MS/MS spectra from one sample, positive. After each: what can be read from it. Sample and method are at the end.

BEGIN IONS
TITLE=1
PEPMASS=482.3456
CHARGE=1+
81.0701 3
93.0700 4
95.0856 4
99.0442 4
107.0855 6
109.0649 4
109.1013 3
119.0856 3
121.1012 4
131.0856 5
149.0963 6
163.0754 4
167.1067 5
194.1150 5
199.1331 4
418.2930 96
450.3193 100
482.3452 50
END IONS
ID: Tentative composition C25H49NNaO6+. This ion alone may not settle the call. It comes off at 10.3 min.
Peak formulas, by exact mass: m/z 93.0700 C7H9+; m/z 95.0856 C7H11+; m/z 107.0855 C8H11+; m/z 109.0649 C7H9O+; m/z 131.0856 C10H11+; m/z 149.0963 C10H13O+; m/z 167.1067 C10H15O2+; m/z 194.1150 C9H17NNaO2+; m/z 450.3193 C24H45NNaO5+ (loss of CH4O); m/z 482.3452 C25H49NNaO6+ (precursor)

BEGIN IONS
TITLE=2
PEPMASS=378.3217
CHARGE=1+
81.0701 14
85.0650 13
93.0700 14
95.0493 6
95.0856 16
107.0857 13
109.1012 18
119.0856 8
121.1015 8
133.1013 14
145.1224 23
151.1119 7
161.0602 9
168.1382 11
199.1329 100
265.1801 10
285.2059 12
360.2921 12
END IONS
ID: Likely formula C20H40O5 ([M+NH4]+, ion C20H44NO5+). A better scan would help confirm this. It comes off at 10.4 min.
Chance of each structure: 0.48 1,6,11,16,21-pentaoxacyclopentacosane, C1CCOCCCCOCCCCOCCCCOCCCCOC1 as [M+NH4]+; 0.04 4-[4-[4-[4-(4-aminobutoxy)butoxy]butoxy]butoxy]butan-1-ol, NCCCCOCCCCOCCCCOCCCCOCCCCO as [M+H]+; 0.48 something else
Peak formulas, by exact mass: m/z 81.0701 C6H9+; m/z 85.0650 C5H9O+; m/z 93.0700 C7H9+; m/z 95.0493 C6H7O+; m/z 95.0856 C7H11+; m/z 107.0857 C8H11+; m/z 109.1012 C8H13+; m/z 119.0856 C9H11+; m/z 133.1013 C10H13+; m/z 145.1224 C8H17O2+; m/z 151.1119 C10H15O+; m/z 168.1382 C10H18NO+; m/z 199.1329 C11H19O3+

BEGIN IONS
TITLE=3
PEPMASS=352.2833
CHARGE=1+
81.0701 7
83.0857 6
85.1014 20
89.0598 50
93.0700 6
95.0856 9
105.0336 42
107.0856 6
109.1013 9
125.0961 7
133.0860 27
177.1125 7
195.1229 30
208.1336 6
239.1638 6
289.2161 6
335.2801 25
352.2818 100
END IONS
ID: By mass alone: 133.0860 C6H13O3+, 125.0961 C8H13O+, 109.1013 C8H13+, 107.0856 C8H11+, 95.0856 C7H11+, 93.0700 C7H9+, 89.0598 C4H9O2+, 85.1014 C6H13+, 83.0857 C6H11+, 81.0701 C6H9+. It comes off at 10.3 min.

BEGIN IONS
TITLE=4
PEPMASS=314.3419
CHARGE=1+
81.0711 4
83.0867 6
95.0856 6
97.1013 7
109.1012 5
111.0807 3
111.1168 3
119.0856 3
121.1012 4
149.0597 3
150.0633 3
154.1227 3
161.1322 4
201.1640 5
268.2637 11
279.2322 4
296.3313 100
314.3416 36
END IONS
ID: Tentatively the lipid SPB 20:0;O (C20H43NO, [M+H]+). It comes off at 10.2 min.
Peak formulas, by exact mass: m/z 95.0856 C7H11+; m/z 97.1013 C7H13+; m/z 109.1012 C8H13+; m/z 296.3313 C20H42N+ (loss of H2O); m/z 314.3416 C20H44NO+ (precursor)

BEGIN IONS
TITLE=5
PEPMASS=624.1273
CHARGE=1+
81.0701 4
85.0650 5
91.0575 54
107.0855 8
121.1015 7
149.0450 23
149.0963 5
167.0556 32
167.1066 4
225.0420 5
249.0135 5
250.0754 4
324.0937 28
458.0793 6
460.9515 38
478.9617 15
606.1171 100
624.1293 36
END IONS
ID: Losses from the precursor: H2O to 606.1171. By mass alone: 149.0963 C10H13O+, 149.0450 C5H9O5+, 107.0855 C8H11+. It comes off at 10.2 min.

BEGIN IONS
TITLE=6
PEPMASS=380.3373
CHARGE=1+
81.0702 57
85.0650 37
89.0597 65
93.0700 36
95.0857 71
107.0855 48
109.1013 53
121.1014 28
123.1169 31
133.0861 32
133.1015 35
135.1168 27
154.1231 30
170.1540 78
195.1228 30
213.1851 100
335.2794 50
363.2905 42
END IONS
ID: Losses from the precursor: C2H7N to 335.2794. By mass alone: 170.1540 C10H20NO+, 154.1231 C9H16NO+, 135.1168 C10H15+, 133.1015 C10H13+, 133.0861 C6H13O3+, 123.1169 C9H15+, 109.1013 C8H13+, 107.0855 C8H11+, 95.0857 C7H11+, 93.0700 C7H9+, 89.0597 C4H9O2+, 85.0650 C5H9O+, 81.0702 C6H9+. It comes off at 10.5 min.

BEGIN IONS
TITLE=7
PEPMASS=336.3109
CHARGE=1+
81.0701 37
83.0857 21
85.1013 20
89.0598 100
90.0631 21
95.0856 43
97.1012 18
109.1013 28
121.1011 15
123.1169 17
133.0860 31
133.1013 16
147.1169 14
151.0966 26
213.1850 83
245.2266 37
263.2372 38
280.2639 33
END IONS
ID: Likely formula C18H38O4 ([M+NH4]+, ion C18H42NO4+). It comes off at 10.5 min.
Peak formulas, by exact mass: m/z 81.0701 C6H9+; m/z 83.0857 C6H11+; m/z 85.1013 C6H13+; m/z 95.0856 C7H11+; m/z 97.1012 C7H13+; m/z 109.1013 C8H13+; m/z 123.1169 C9H15+; m/z 133.1013 C10H13+; m/z 147.1169 C11H15+; m/z 151.0966 C6H15O4+

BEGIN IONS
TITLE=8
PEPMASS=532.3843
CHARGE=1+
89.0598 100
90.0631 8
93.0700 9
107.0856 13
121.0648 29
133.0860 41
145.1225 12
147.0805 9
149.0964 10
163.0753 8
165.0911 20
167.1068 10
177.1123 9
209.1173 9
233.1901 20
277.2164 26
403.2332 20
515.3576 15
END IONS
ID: Tentatively CC(C)(C)CC(C)(C)c1ccc(OCCOCCOCCOCCOCCOCCOCCO)cc1 or a related isomer (C28H50O8, [M+NH4]+). Likely class: Benzene and substituted derivatives. A better scan would help confirm this. It comes off at 10.5 min.
Chance of each structure for C28H50O8 [M+NH4]+: 0.31 CC(C)(C)CC(C)(C)c1ccc(OCCOCCOCCOCCOCCOCCOCCO)cc1; 0.69 something else
Peak formulas, by exact mass: m/z 93.0700 C7H9+; m/z 107.0856 C8H11+; m/z 121.0648 C8H9O+; m/z 145.1225 C8H17O2+; m/z 147.0805 C10H11O+; m/z 149.0964 C10H13O+; m/z 163.0753 C10H11O2+; m/z 165.0911 C10H13O2+; m/z 167.1068 C10H15O2+; m/z 209.1173 C12H17O3+; m/z 233.1901 C16H25O+; m/z 277.2164 C18H29O2+; m/z 403.2332 C20H35O8+; m/z 515.3576 C28H51O8+ (loss of NH3)

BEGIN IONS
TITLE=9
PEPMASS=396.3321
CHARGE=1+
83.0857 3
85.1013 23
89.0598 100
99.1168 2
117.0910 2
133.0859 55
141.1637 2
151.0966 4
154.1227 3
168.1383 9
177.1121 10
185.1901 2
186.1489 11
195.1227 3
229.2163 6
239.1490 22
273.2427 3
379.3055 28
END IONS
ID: Tentatively 2-[2-[2-[2-(2-decoxyethoxy)ethoxy]ethoxy]ethoxy]ethanol, CCCCCCCCCCOCCOCCOCCOCCOCCO or a related isomer (C20H42O6, [M+NH4]+). Likely class: Organooxygen compounds. It comes off at 10.4 min.
Chance of each structure for C20H42O6 [M+NH4]+: 0.51 2-[2-[2-[2-(2-decoxyethoxy)ethoxy]ethoxy]ethoxy]ethanol, CCCCCCCCCCOCCOCCOCCOCCOCCO; 0.06 CCCCC(C)CCCCOCCOCCOCCOCCOCCO; 0.05 CCCCCCC(C)CCOCCOCCOCCOCCOCCO; 0.04 CC(C)CCCCCCCOCCOCCOCCOCCOCCO; 0.04 CCCCCC(C)CCCOCCOCCOCCOCCOCCO; 0.30 something else
Peak formulas, by exact mass: m/z 85.1013 C6H13+; m/z 89.0598 C4H9O2+; m/z 133.0859 C6H13O3+; m/z 168.1383 C10H18NO+; m/z 177.1121 C8H17O4+; m/z 186.1489 C10H20NO2+; m/z 239.1490 C10H23O6+; m/z 379.3055 C20H43O6+ (loss of NH3)

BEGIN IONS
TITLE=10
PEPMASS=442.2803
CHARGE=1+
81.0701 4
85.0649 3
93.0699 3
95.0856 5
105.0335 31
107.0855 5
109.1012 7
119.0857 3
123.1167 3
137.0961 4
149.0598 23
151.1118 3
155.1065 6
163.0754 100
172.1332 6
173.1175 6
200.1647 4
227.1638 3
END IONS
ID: Tentative composition C23H40NO7+. It comes off at 10.2 min.
Peak formulas, by exact mass: m/z 95.0856 C7H11+; m/z 105.0335 C7H5O+; m/z 107.0855 C8H11+; m/z 109.1012 C8H13+; m/z 149.0598 C9H9O2+; m/z 155.1065 C9H15O2+; m/z 163.0754 C10H11O2+; m/z 172.1332 C9H18NO2+; m/z 173.1175 C9H17O3+

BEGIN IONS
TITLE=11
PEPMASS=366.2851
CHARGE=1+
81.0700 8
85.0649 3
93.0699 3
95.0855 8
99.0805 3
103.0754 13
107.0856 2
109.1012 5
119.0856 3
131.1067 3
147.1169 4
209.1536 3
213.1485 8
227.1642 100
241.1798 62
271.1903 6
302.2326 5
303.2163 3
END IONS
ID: Tentative composition C18H40NO6+. A better scan would help confirm this. Much of the strong signal is not assigned to this ion. It comes off at 10.2 min.

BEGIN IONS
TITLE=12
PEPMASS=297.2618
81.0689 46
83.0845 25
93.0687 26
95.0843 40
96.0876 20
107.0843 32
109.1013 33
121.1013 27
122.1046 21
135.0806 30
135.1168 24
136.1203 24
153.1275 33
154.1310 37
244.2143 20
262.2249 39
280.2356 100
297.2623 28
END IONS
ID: The ion is C18H34NO2+. The selected precursor is its M+1 isotope peak. It comes off at 10.4 min.

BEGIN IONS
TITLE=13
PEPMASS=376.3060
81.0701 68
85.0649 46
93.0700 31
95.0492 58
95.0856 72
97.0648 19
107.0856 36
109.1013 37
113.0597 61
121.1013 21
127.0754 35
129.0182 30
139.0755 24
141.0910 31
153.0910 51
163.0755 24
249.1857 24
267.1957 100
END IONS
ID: Tentative composition C20H42NO5+. It comes off at 10.4 min.
Peak formulas, by exact mass: m/z 81.0701 C6H9+; m/z 85.0649 C5H9O+; m/z 93.0700 C7H9+; m/z 95.0492 C6H7O+; m/z 95.0856 C7H11+; m/z 97.0648 C6H9O+; m/z 107.0856 C8H11+; m/z 109.1013 C8H13+; m/z 113.0597 C6H9O2+; m/z 127.0754 C7H11O2+; m/z 129.0182 C5H5O4+; m/z 139.0755 C8H11O2+; m/z 141.0910 C8H13O2+; m/z 153.0910 C9H13O2+; m/z 163.0755 C10H11O2+

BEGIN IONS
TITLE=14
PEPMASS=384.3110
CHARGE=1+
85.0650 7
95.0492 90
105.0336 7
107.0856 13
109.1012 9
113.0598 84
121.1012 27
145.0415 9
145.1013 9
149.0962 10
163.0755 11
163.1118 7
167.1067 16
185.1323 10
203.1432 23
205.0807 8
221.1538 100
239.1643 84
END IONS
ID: Tentative composition C22H42NO4+. This ion alone may not settle the call. It comes off at 10.2 min.
Peak formulas, by exact mass: m/z 85.0650 C5H9O+; m/z 95.0492 C6H7O+; m/z 105.0336 C7H5O+; m/z 107.0856 C8H11+; m/z 109.1012 C8H13+; m/z 113.0598 C6H9O2+; m/z 145.1013 C11H13+; m/z 149.0962 C10H13O+; m/z 163.0755 C10H11O2+; m/z 163.1118 C11H15O+; m/z 167.1067 C10H15O2+; m/z 185.1323 C14H17+; m/z 203.1432 C14H19O+; m/z 239.1643 C14H23O3+

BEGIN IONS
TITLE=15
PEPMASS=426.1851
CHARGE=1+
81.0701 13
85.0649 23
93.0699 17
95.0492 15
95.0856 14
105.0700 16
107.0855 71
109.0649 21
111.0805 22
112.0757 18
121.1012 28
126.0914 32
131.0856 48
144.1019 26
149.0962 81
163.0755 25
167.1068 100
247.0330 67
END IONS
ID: Tentative composition C18H37BrNO5+. It comes off at 10.4 min.
Peak formulas, by exact mass: m/z 81.0701 C6H9+; m/z 85.0649 C5H9O+; m/z 93.0699 C7H9+; m/z 95.0492 C6H7O+; m/z 95.0856 C7H11+; m/z 105.0700 C8H9+; m/z 107.0855 C8H11+; m/z 109.0649 C7H9O+; m/z 111.0805 C7H11O+; m/z 131.0856 C10H11+; m/z 149.0962 C10H13O+; m/z 163.0755 C10H11O2+; m/z 167.1068 C10H15O2+

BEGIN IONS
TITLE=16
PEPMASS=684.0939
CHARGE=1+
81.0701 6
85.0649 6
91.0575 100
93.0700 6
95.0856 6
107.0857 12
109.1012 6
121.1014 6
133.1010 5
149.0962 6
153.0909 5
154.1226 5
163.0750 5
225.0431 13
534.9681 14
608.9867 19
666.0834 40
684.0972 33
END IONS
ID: Candidate ion formulas, none certain: C20H30NO23S+ 0.10. Losses from the precursor: H2O to 666.0834. By mass alone: 149.0962 C10H13O+, 133.1010 C10H13+, 109.1012 C8H13+, 107.0857 C8H11+, 95.0856 C7H11+, 93.0700 C7H9+, 85.0649 C5H9O+, 81.0701 C6H9+. It comes off at 10.3 min.

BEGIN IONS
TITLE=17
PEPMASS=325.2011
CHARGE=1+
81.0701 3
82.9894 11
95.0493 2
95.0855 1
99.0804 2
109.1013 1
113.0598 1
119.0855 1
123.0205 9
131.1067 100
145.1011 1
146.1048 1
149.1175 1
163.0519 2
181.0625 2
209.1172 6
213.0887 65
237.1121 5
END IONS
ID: Likely formula C18H28O5 ([M+H]+, ion C18H29O5+). A better scan would help confirm this. It comes off at 10.2 min.
Peak formulas, by exact mass: m/z 131.1067 C7H15O2+; m/z 209.1172 C12H17O3+; m/z 237.1121 C13H17O4+ (loss of C5H12O)

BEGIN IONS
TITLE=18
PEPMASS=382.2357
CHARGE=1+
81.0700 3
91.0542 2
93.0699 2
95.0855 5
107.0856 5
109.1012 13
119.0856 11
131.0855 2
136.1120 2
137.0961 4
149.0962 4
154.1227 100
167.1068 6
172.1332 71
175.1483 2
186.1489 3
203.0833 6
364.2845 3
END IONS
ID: By mass alone: 172.1332 C9H18NO2+, 167.1068 C10H15O2+, 154.1227 C9H16NO+, 119.0856 C9H11+, 109.1012 C8H13+, 95.0855 C7H11+. It comes off at 10.3 min.

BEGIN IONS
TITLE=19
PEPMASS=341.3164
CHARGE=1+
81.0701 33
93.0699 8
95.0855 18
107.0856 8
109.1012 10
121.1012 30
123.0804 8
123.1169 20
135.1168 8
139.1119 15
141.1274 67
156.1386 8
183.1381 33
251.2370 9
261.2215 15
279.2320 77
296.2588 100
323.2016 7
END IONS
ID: Tentative composition C20H41N2O2+. This ion alone may not settle the call. It comes off at 10.3 min.
Peak formulas, by exact mass: m/z 81.0701 C6H9+; m/z 93.0699 C7H9+; m/z 95.0855 C7H11+; m/z 107.0856 C8H11+; m/z 109.1012 C8H13+; m/z 123.0804 C8H11O+; m/z 123.1169 C9H15+; m/z 135.1168 C10H15+; m/z 139.1119 C9H15O+; m/z 141.1274 C9H17O+; m/z 156.1386 C9H18NO+; m/z 183.1381 C11H19O2+; m/z 251.2370 C17H31O+ (loss of C3H10N2O); m/z 296.2588 C18H34NO2+ (loss of C2H7N)

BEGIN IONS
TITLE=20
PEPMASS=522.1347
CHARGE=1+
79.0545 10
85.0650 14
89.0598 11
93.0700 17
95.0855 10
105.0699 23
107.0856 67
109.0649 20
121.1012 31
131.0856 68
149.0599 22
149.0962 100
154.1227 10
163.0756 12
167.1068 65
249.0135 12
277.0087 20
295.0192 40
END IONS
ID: Candidate ion formulas, none certain: C18H30NNaO13P+ 0.26. By mass alone: 167.1068 C10H15O2+, 154.1227 C9H16NO+, 149.0962 C10H13O+, 131.0856 C10H11+, 109.0649 C7H9O+, 107.0856 C8H11+, 105.0699 C8H9+, 95.0855 C7H11+, 93.0700 C7H9+, 89.0598 C4H9O2+, 85.0650 C5H9O+, 79.0545 C6H7+. It comes off at 10.5 min.

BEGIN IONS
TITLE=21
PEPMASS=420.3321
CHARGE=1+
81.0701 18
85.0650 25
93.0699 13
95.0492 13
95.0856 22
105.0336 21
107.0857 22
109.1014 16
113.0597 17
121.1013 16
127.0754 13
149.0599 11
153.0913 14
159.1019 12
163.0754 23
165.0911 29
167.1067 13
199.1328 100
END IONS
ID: Likely formula C22H42O6 ([M+NH4]+, ion C22H46NO6+). A better scan would help confirm this. It comes off at 10.4 min.
Peak formulas, by exact mass: m/z 81.0701 C6H9+; m/z 85.0650 C5H9O+; m/z 93.0699 C7H9+; m/z 95.0492 C6H7O+; m/z 95.0856 C7H11+; m/z 105.0336 C7H5O+; m/z 107.0857 C8H11+; m/z 109.1014 C8H13+; m/z 113.0597 C6H9O2+; m/z 127.0754 C7H11O2+; m/z 149.0599 C9H9O2+; m/z 153.0913 C9H13O2+; m/z 159.1019 C8H15O3+; m/z 163.0754 C10H11O2+; m/z 165.0911 C10H13O2+; m/z 167.1067 C10H15O2+; m/z 199.1328 C11H19O3+

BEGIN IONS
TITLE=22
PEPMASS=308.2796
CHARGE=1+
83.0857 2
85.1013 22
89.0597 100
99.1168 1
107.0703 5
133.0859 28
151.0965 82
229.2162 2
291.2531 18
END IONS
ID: Tentatively 2-[2-(2-decoxyethoxy)ethoxy]ethanol, CCCCCCCCCCOCCOCCOCCO or a related isomer (C16H34O4, [M+NH4]+). Likely class: Organooxygen compounds. It comes off at 10.4 min.
Chance of each structure for C16H34O4 [M+NH4]+: 0.56 2-[2-(2-decoxyethoxy)ethoxy]ethanol, CCCCCCCCCCOCCOCCOCCO; 0.11 2-[2-[2-(8-methylnonoxy)ethoxy]ethoxy]ethanol, CC(C)CCCCCCCOCCOCCOCCO; 0.33 something else
Peak formulas, by exact mass: m/z 85.1013 C6H13+; m/z 107.0703 C4H11O3+; m/z 151.0965 C6H15O4+; m/z 291.2531 C16H35O4+ (loss of NH3)

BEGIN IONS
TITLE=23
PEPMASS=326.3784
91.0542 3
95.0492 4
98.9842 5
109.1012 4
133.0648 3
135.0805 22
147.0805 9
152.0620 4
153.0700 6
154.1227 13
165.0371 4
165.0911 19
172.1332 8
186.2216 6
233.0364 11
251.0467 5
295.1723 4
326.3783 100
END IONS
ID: Tentative composition C22H48N+. A better scan would help confirm this. It comes off at 10.3 min.

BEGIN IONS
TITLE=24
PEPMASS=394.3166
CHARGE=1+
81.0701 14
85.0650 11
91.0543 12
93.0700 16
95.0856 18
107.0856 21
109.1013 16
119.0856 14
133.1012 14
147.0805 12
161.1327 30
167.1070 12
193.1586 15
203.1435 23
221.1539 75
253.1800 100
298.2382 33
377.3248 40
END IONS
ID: Tentative composition C20H44NO6+. This ion alone may not settle the call. It comes off at 10.3 min.
Peak formulas, by exact mass: m/z 81.0701 C6H9+; m/z 85.0650 C5H9O+; m/z 91.0543 C7H7+; m/z 93.0700 C7H9+; m/z 95.0856 C7H11+; m/z 107.0856 C8H11+; m/z 109.1013 C8H13+; m/z 119.0856 C9H11+; m/z 133.1012 C10H13+; m/z 147.0805 C10H11O+; m/z 161.1327 C12H17+; m/z 167.1070 C10H15O2+; m/z 193.1586 C13H21O+; m/z 203.1435 C14H19O+; m/z 298.2382 C17H32NO3+ (loss of C3H12O3)

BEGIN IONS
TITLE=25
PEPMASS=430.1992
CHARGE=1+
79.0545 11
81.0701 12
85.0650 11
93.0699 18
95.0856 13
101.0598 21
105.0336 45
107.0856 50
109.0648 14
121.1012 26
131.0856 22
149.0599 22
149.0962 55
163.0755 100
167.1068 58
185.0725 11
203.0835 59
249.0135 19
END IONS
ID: Candidate ion formulas, none certain: C20H33NO7P+ 0.29. By mass alone: 167.1068 C10H15O2+, 149.0962 C10H13O+, 131.0856 C10H11+, 109.0648 C7H9O+, 107.0856 C8H11+, 101.0598 C5H9O2+, 95.0856 C7H11+, 93.0699 C7H9+, 85.0650 C5H9O+, 81.0701 C6H9+, 79.0545 C6H7+. It comes off at 10.2 min.

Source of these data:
Source given for the study: environmental samples
Instrument: Q Exactive
Study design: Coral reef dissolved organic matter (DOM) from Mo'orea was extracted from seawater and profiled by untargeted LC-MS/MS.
Material: seawater DOM (PPL extract)
Setting: coral reef, Mo'orea
Method: Q Exactive LC-MS/MS, PPL extract
Title: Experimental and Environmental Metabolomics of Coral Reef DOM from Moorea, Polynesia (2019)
